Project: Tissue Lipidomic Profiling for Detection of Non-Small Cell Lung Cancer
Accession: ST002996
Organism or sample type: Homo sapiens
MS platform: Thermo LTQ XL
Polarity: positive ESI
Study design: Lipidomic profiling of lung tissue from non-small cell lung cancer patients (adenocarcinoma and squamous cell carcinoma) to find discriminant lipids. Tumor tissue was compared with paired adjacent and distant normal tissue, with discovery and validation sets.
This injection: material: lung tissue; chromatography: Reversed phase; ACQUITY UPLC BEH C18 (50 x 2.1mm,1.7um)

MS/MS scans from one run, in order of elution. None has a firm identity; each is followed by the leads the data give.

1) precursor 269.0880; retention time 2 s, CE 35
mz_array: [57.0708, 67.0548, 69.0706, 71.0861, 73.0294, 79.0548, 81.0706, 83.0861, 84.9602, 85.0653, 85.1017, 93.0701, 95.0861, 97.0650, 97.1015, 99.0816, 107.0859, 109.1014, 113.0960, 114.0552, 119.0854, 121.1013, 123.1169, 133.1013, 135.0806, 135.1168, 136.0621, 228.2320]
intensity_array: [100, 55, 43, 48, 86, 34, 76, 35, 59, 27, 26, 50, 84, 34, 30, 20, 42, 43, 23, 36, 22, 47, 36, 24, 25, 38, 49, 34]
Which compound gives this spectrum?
Best ion formula, uncertain: C10H13N4O5+. The call may need more than this one scan. Estimated probability 0.59.
Possible structures for C10H12N4O5 [M+H]+ (probability): Allopurinol riboside, OCC1OC(n2ncc3c(O)ncnc32)C(O)C1O (0.30) | Inosine, O=c1nc[nH]c2c1ncn2C1OC(CO)C(O)C1O (0.16) | not listed (0.54)

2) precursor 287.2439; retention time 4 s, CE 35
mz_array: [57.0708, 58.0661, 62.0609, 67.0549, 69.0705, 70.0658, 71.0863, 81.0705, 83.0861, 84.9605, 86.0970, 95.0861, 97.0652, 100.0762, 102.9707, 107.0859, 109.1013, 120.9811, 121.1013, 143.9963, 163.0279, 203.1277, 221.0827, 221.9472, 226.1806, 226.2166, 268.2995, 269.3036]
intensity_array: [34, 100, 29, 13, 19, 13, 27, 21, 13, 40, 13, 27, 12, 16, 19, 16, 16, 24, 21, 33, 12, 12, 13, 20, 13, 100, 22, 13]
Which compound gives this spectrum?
Low-mass fragments fit 109.1013 C8H13+, 100.0762 C5H10NO+, 69.0705 C5H9+. The spectrum may be mixed.

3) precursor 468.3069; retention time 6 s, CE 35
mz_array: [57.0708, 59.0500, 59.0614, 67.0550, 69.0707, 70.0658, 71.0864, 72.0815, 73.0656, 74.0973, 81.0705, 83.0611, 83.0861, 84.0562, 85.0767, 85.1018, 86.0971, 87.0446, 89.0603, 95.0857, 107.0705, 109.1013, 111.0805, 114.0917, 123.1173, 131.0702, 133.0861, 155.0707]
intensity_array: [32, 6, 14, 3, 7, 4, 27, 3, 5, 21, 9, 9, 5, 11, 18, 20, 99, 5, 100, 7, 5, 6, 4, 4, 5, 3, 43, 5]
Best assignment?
Low-mass fragments fit 133.0861 C6H13O3+, 89.0603 C4H9O2+, 85.1018 C6H13+.

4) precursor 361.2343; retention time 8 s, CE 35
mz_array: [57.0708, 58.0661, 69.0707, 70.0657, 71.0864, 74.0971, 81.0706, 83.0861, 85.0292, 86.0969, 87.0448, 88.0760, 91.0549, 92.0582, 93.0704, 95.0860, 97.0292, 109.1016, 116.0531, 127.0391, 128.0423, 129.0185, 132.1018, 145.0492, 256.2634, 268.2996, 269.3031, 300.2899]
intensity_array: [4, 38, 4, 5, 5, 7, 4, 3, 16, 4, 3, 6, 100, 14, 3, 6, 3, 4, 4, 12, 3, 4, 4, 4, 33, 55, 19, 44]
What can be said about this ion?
Main product ions: 127.0391 C6H7O3+, 91.0549 C7H7+, 85.0292 C4H5O2+. [M+Na]+ of C20H34O4; a weak lead is aphidicolin, CC1(CO)C(O)CCC2(C)C1CCC1CC3CC12CCC3(O)CO or something close to it.

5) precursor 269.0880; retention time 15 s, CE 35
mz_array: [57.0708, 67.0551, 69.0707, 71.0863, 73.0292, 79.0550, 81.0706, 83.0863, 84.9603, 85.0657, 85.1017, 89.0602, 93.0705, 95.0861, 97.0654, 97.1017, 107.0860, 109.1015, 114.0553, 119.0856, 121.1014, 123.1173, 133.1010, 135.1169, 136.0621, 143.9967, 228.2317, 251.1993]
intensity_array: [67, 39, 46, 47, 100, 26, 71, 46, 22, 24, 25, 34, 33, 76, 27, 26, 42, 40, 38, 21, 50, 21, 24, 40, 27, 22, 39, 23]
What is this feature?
Best ion formula, uncertain: C10H13N4O5+. The call may need more than this one scan. Estimated probability 0.55.
Possible structures for C10H12N4O5 [M+H]+ (probability): Allopurinol riboside, OCC1OC(n2ncc3c(O)ncnc32)C(O)C1O (0.30) | Inosine, O=c1nc[nH]c2c1ncn2C1OC(CO)C(O)C1O (0.16) | not listed (0.54)

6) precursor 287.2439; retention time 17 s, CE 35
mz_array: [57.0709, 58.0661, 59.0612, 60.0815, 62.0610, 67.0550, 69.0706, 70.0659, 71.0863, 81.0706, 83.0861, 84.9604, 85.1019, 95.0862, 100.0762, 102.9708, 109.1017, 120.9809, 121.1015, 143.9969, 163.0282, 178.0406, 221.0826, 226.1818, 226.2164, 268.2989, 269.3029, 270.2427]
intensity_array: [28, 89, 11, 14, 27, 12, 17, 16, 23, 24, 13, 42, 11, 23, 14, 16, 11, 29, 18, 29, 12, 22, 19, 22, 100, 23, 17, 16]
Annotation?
Low-mass fragments fit 100.0762 C5H10NO+, 83.0861 C6H11+.

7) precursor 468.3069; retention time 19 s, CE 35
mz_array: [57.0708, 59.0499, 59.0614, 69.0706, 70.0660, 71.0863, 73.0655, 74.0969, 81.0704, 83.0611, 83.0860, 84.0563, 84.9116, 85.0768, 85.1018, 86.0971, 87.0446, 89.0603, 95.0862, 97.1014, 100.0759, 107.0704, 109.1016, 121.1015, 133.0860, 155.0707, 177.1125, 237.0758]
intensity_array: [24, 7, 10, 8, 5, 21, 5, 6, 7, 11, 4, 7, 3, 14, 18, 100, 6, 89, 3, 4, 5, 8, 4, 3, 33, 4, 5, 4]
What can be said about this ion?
Candidate ion formulas, none certain: C24H42N3O6+, score 0.23; C22H47NO7P+, score 0.12. Low-mass fragments fit 133.0860 C6H13O3+, 89.0603 C4H9O2+, 86.0971 C5H12N+.

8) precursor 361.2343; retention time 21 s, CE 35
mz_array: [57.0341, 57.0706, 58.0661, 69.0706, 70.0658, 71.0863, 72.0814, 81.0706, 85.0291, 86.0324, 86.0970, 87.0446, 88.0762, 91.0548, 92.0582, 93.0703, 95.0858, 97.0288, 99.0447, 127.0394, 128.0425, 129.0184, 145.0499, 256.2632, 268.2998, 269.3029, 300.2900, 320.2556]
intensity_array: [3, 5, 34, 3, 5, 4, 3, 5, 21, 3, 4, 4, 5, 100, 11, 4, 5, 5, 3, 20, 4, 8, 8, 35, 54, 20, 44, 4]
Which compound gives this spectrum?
[M+Na]+ of C20H34O4; a weak lead is aphidicolin, CC1(CO)C(O)CCC2(C)C1CCC1CC3CC12CCC3(O)CO or something close to it.

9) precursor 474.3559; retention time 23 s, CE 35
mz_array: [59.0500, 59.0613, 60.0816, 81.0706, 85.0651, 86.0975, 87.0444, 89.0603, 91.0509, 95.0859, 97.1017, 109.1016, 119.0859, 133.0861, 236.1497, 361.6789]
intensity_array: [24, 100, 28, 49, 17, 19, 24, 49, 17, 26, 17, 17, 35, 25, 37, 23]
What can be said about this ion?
Low-mass fragments fit 119.0859 C9H11+, 95.0859 C7H11+, 89.0603 C4H9O2+.

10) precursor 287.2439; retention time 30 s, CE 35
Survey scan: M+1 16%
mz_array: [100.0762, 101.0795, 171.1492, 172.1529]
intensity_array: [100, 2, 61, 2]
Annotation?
[M+H]+ of C14H30N4O2, probably N1,N12-Diacetylspermine, CC(=O)NCCCNCCCCNCCCNC(C)=O. Estimated probability 0.73.
Possible structures for C14H30N4O2 [M+H]+ (probability): N1,N12-Diacetylspermine, CC(=O)NCCCNCCCCNCCCNC(C)=O (0.73) | not listed (0.27)

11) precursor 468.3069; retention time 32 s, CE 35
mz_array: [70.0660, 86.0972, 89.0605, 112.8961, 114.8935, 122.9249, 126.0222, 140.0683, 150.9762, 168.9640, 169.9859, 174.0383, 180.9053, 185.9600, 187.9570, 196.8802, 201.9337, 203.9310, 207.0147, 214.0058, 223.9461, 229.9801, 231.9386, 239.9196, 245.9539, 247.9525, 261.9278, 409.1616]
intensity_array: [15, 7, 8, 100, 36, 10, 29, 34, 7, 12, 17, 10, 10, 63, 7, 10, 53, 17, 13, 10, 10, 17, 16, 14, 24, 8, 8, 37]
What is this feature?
No annotation.

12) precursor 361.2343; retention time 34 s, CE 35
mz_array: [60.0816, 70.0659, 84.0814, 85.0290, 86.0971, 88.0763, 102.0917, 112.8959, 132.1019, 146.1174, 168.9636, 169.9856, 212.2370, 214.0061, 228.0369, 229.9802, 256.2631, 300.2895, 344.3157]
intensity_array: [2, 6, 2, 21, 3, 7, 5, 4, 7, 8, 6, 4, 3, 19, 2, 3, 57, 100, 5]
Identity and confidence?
Low-mass fragments fit 146.1174 C7H16NO2+, 132.1019 C6H14NO2+, 85.0290 C4H5O2+.

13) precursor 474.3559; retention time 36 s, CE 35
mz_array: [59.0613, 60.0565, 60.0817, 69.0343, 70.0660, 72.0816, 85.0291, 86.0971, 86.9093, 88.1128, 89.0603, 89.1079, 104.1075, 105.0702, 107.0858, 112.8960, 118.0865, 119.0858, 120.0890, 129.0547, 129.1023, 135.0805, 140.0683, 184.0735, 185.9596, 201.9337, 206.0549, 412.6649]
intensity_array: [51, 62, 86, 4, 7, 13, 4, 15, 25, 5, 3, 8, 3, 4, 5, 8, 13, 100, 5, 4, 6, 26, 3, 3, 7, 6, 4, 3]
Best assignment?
Low-mass fragments fit 135.0805 C9H11O+, 119.0858 C9H11+, 86.0971 C5H12N+.

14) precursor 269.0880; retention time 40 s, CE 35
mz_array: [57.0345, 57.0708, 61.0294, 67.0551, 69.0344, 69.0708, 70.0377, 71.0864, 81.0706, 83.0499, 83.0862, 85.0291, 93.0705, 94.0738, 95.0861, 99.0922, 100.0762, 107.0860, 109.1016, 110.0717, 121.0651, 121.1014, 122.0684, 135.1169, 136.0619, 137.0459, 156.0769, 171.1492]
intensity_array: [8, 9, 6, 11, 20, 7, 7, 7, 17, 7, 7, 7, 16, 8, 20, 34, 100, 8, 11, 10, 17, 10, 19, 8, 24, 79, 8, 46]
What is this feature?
Losses from the precursor: C5H8O4 to 137.0459. Low-mass fragments fit 137.0459 C5H5N4O+, 100.0762 C5H10NO+, 99.0922 C5H11N2+.

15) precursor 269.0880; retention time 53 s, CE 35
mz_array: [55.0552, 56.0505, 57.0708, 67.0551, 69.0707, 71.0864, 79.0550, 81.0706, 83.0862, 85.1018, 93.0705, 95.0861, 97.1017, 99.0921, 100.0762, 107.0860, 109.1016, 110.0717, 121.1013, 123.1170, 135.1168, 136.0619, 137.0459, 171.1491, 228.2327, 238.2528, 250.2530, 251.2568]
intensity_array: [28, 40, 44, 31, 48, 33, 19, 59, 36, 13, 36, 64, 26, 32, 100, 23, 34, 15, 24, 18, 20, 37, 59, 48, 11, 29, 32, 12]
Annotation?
Candidate ion formulas, none certain: C10H13N4O5+, score 0.14. Losses from the precursor: C5H8O4 to 137.0459. Low-mass fragments fit 121.1013 C9H13+, 100.0762 C5H10NO+, 99.0921 C5H11N2+.

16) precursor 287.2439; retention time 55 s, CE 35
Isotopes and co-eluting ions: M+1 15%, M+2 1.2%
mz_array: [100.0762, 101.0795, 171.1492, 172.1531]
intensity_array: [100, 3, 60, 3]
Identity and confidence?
[M+H]+ of C14H30N4O2, probably N1,N12-Diacetylspermine, CC(=O)NCCCNCCCCNCCCNC(C)=O. Estimated probability 0.73.
Possible structures for C14H30N4O2 [M+H]+ (probability): N1,N12-Diacetylspermine, CC(=O)NCCCNCCCCNCCCNC(C)=O (0.73) | not listed (0.27)

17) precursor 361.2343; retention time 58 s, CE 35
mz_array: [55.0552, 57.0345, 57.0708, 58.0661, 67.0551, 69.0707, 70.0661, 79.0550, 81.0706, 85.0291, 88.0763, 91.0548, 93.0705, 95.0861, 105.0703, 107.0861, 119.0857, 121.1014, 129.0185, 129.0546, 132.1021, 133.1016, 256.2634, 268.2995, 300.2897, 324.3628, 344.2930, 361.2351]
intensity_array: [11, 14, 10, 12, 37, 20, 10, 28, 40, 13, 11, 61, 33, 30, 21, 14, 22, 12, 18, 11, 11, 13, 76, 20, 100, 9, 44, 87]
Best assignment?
Main product ions: 91.0548 C7H7+, 81.0706 C6H9+, 67.0551 C5H7+. Ion C20H34NaO4+, likely [M+Na]+ of C20H34O4; structure open. Estimated probability 0.97.

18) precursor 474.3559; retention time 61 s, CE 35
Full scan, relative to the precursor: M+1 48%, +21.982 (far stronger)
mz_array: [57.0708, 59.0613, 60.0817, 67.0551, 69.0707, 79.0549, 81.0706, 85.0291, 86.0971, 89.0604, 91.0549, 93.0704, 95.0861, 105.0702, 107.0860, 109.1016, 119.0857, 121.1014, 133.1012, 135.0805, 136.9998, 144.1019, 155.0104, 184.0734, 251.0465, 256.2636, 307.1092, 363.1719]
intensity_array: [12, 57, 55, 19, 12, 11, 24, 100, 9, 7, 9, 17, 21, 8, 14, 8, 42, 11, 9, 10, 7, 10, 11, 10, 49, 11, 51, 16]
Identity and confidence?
Low-mass fragments fit 119.0857 C9H11+, 95.0861 C7H11+, 93.0704 C7H9+.

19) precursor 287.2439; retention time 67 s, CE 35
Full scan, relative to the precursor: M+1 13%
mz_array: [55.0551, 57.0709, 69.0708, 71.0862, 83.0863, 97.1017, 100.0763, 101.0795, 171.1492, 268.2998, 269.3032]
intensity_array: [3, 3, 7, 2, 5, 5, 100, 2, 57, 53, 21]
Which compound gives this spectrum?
Low-mass fragments fit 171.1492 C9H19N2O+, 100.0763 C5H10NO+.
